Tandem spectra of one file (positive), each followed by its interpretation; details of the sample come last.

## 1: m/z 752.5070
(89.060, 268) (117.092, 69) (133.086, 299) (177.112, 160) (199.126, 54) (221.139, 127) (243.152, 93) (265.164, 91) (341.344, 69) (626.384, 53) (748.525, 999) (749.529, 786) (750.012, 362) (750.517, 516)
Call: By mass alone: 133.086 C6H13O3+, 117.092 C6H13O2+, 89.060 C4H9O2+. No formula scored well. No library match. Retention 472 s.

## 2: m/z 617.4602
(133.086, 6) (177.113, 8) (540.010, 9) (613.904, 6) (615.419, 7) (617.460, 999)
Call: Best ion formula, uncertain: C32H66NaO9+. Another ion of the same compound would help confirm this. Retention 463 s.

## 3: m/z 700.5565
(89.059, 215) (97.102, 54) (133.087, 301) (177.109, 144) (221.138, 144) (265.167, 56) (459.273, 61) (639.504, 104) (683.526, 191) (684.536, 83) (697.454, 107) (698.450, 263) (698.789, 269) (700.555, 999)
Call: Best ion formula, uncertain: C36H78NO11+. This scan alone may not settle the call. Retention 459 s.

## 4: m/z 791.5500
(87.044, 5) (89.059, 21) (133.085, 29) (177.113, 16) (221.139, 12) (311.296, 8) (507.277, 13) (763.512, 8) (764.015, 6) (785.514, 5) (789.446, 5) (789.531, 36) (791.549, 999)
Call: Fragments: 507.277 C22H44NaO11+, 177.113 C8H17O4+, 133.085 C6H13O3+, 89.059 C4H9O2+. Best ion formula, uncertain: C40H80NaO13+. Estimated probability 0.58. Retention 471 s.

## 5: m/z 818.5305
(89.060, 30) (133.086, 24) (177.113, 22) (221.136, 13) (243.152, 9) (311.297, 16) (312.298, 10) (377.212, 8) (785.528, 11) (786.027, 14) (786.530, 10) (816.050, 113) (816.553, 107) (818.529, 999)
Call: Best ion formula, uncertain: C46H77NO9P+. This scan alone may not settle the call. Retention 470 s.

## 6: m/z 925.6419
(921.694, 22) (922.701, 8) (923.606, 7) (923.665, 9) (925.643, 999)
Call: Best ion formula, uncertain: C46H94NaO16+. Another ion of the same compound would help confirm this. Retention 455 s.

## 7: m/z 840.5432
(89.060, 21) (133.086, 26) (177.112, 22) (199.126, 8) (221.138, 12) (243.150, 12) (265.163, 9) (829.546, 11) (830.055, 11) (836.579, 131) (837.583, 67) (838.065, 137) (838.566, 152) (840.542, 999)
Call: By mass alone: 133.086 C6H13O3+, 89.060 C4H9O2+. No formula scored well. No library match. Retention 469 s.

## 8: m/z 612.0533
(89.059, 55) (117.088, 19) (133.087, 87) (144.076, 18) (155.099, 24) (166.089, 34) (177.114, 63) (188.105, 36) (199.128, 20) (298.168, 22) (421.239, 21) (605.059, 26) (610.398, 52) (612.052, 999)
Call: By mass alone: 89.059 C4H9O2+. No formula scored well. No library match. Retention 466 s.

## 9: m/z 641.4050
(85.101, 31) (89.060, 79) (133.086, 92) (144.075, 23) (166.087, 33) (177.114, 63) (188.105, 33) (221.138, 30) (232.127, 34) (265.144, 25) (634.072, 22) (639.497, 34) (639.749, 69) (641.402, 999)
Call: Best ion formula, uncertain: C36H58NaO8+. This scan alone may not settle the call. Retention 464 s.

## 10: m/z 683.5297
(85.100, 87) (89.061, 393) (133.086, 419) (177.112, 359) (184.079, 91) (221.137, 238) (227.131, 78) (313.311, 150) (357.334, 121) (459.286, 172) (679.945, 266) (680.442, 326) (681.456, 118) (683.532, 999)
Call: Best ion formula, uncertain: C36H75O11+. This scan alone may not settle the call. Retention 459 s.

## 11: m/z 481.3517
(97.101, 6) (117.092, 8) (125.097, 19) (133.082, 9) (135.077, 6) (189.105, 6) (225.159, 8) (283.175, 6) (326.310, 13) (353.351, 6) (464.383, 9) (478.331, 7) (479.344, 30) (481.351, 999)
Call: Best ion formula, uncertain: C26H50NaO6+. Another ion of the same compound would help confirm this. Retention 454 s.

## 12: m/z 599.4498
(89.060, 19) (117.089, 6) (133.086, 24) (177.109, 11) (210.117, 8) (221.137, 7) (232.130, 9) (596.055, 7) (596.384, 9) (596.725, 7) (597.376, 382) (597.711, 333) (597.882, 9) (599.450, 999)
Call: By mass alone: 133.086 C6H13O3+, 89.060 C4H9O2+. No formula scored well. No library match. Retention 469 s.

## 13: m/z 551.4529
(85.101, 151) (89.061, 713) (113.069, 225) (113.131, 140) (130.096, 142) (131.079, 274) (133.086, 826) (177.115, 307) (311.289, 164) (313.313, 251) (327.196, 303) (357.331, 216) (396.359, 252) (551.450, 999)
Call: Composition C30H63O8+; not identified further. This scan alone may not settle the call. Retention 464 s.

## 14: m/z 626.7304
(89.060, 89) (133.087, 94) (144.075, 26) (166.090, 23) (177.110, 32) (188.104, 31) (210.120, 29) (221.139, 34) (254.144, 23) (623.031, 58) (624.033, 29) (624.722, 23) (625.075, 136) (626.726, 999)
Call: By mass alone: 89.060 C4H9O2+. No formula scored well. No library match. Retention 464 s.

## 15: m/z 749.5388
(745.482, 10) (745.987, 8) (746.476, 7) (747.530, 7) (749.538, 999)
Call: Best ion formula, uncertain: C38H78NaO12+. Another ion of the same compound would help confirm this. Retention 457 s.

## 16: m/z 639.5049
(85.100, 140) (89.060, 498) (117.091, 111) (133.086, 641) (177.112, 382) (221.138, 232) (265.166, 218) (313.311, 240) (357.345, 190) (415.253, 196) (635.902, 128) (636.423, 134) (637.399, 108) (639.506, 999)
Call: C34H71O10+; most likely C34H70O10 as [M+H]+. No structure assigned. Class: Organooxygen compounds. Estimated probability 0.73. Retention 461 s.
Structure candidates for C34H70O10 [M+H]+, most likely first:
CCCCCCCCCCCCCCCCOCCOCCOCCOCCOCCOCCOCCOCCOCCO, p=39%
something else, p=61%

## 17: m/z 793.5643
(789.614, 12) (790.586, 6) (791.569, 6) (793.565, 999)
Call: Best ion formula, uncertain: C40H82NaO13+. Another ion of the same compound would help confirm this. Retention 458 s.

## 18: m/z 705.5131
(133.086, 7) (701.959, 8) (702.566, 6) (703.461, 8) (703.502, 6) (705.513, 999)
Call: Best ion formula, uncertain: C36H74NaO11+. Another ion of the same compound would help confirm this. Retention 458 s.

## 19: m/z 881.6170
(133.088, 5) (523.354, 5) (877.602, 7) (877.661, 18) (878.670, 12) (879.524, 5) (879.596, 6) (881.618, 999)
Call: Best ion formula, uncertain: C44H90NaO15+. Another ion of the same compound would help confirm this. Retention 456 s.

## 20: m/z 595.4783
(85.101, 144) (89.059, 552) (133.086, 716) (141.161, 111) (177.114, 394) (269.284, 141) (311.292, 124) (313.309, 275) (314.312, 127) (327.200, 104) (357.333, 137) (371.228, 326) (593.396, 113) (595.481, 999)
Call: By mass alone: 133.086 C6H13O3+, 89.059 C4H9O2+, 85.101 C6H13+. No formula scored well. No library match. Retention 462 s.

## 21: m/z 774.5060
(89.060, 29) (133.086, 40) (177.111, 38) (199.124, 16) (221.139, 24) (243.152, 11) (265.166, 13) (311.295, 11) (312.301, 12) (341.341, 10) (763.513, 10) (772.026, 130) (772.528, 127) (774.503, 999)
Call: By mass alone: 133.086 C6H13O3+, 89.060 C4H9O2+. No formula scored well. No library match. Retention 471 s.

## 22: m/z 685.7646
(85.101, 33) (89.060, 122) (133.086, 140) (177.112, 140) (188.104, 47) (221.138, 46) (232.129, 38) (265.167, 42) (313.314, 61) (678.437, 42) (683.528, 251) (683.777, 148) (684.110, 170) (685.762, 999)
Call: By mass alone: 133.086 C6H13O3+, 89.060 C4H9O2+, 85.101 C6H13+. No formula scored well. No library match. Retention 461 s.

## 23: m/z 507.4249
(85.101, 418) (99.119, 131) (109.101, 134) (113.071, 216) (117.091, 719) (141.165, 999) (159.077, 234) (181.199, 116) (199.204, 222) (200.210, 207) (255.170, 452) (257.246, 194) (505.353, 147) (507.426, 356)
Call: Best ion formula, uncertain: C28H59O7+. This scan alone may not settle the call. Retention 457 s.

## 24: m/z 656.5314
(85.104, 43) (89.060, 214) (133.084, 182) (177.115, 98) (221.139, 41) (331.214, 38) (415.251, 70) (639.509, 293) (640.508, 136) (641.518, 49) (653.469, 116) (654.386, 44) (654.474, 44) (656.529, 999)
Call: Best ion formula, uncertain: C34H74NO10+. Retention 460 s.

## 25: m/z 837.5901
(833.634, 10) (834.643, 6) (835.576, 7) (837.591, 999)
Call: Best ion formula, uncertain: C42H86NaO14+. Another ion of the same compound would help confirm this. Retention 457 s.

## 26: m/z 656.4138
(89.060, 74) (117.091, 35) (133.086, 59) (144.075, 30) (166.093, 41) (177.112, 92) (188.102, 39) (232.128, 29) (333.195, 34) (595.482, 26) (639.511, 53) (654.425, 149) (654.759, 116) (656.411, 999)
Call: By mass alone: 133.086 C6H13O3+, 117.091 C6H13O2+, 89.060 C4H9O2+. No formula scored well. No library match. Retention 463 s.

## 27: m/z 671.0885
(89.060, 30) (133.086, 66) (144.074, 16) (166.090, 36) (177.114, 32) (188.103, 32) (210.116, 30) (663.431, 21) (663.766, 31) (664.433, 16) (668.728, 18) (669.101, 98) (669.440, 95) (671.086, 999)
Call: By mass alone: 133.086 C6H13O3+, 89.060 C4H9O2+. No formula scored well. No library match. Retention 463 s.

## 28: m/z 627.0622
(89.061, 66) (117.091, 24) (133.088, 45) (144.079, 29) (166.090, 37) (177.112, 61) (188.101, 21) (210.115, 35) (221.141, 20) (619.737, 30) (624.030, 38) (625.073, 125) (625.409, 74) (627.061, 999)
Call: By mass alone: 117.091 C6H13O2+. No formula scored well. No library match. Retention 465 s.

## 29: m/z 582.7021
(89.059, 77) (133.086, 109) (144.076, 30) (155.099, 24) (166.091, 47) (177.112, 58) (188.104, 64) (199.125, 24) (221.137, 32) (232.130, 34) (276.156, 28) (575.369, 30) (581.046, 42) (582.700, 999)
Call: By mass alone: 133.086 C6H13O3+, 89.059 C4H9O2+. No formula scored well. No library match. Retention 468 s.
